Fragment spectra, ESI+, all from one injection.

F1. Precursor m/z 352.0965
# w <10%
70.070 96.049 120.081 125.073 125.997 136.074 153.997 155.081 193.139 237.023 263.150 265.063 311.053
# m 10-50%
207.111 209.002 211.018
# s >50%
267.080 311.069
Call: Low-mass fragments fit 120.081 C8H10N+. Candidate ion formulas, none certain: C15H18N3O5S+, score 0.31. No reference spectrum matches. RT = 465 s

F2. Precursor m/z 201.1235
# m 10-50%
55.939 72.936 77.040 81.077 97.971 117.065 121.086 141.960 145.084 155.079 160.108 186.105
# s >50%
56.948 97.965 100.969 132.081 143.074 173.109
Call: Ion formula probably C9H17N2O3+. May be an in-source fragment. Much of the strong signal is not assigned to this ion. RT = 467 s

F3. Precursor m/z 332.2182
# w <10%
155.118 [C8H15N2O+] 169.132 [C9H17N2O+] 197.129 [C10H17N2O2+] 243.136 [C11H19N2O4+]
# m 10-50%
55.057 56.053 86.098 132.102 [C6H14NO2+] 138.091 [C8H12NO+] 187.143 [C9H19N2O2+] 215.140 [C10H19N2O3+] 314.210 [C15H28N3O4+]
# s >50%
72.083 74.062 128.107 [C7H14NO+] 173.128 [C8H17N2O2+] 201.124 [C9H17N2O3+] 233.151 [C10H21N2O4+]
Call: Composition C15H30N3O5+; not identified further. Likely class: Polypeptides. Estimated probability 1.00. RT = 467 s

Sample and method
Source given for the study: vinegar
Mass spectrometer: Agilent 5977B,  TripleTOF5600
Material: commercial vinegar
Dataset: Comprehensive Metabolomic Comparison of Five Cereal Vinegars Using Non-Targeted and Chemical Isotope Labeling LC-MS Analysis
